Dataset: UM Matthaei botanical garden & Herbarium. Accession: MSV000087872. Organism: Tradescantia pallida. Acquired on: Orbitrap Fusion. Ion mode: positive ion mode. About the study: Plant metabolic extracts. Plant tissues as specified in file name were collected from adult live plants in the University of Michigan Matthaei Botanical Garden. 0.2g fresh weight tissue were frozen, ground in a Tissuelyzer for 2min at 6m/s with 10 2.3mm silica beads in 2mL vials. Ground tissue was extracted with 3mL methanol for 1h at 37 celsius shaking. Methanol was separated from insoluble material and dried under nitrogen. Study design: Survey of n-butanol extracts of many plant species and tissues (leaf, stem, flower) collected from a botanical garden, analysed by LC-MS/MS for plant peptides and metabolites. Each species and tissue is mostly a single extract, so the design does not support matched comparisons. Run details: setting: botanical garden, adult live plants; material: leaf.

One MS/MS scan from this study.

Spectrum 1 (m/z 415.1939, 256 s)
56.0440:3 61.0097:3 91.0931:3 96.0537:4 109.1014:5[C8H13+] 178.9673:3 185.0417:11[C6H10NaO5+] 253.1410:100[C12H22NaO4+] 415.1937:88[precursor]
Best ion formula, uncertain: C18H32NaO9+.
